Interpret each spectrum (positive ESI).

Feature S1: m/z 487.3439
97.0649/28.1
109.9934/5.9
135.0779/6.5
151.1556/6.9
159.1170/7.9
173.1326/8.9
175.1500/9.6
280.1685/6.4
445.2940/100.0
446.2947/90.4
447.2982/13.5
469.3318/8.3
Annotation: Ion formula probably C30H47O5+. This scan alone may not settle the call. (p = 0.70). RT 333 s.
Annotated peaks: 97.0649 = C6H9O+; 159.1170 = C12H15+; 173.1326 = C13H17+; 445.2940 = C27H41O5+ loss of C3H6; 469.3318 = C30H45O4+ loss of H2O

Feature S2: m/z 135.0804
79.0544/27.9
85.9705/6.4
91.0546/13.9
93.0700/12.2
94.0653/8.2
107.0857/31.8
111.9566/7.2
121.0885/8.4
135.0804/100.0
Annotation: Composition C9H11O+; not identified further. This scan alone may not settle the call. (p = 0.98). RT 194 s.
Annotated peaks: 79.0544 = C6H7+ loss of C3H4O; 91.0546 = C7H7+ loss of C2H4O; 93.0700 = C7H9+ loss of C2H2O; 107.0857 = C8H11+ loss of CO; 135.0804 = C9H11O+ (precursor)

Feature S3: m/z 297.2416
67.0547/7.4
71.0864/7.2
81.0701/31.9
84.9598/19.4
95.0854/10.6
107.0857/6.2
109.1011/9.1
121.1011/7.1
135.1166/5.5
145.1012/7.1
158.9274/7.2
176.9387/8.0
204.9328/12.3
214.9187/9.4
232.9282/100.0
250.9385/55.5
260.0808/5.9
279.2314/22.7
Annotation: Composition C18H33O3+; not identified further. Some main peaks are unassigned, so the spectrum may be mixed. RT 262 s.

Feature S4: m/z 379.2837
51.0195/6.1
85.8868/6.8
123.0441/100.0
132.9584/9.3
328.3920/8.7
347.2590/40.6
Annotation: Ion formula probably C23H39O4+. (p = 0.80). RT 450 s.
Annotated peaks: 123.0441 = C7H7O2+; 347.2590 = C22H35O3+ loss of CH4O

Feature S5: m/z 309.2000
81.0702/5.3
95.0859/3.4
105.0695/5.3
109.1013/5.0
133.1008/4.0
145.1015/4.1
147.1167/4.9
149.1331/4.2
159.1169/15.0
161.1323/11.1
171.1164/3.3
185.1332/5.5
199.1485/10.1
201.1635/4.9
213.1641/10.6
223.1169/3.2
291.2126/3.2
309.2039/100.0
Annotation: Small ions: 161.1323 C12H17+, 159.1169 C12H15+, 149.1331 C11H17+, 147.1167 C11H15+, 145.1015 C11H13+, 133.1008 C10H13+, 109.1013 C8H13+, 105.0695 C8H9+, 95.0859 C7H11+, 81.0702 C6H9+. RT 281 s.

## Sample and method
Organism: Rattus norvegicus
Instrument: Q Exactive
Preparation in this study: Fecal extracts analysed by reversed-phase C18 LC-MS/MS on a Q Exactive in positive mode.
Treatment: prebiotic diet
Material: feces
Title: ONR Primary - Rat - fecal
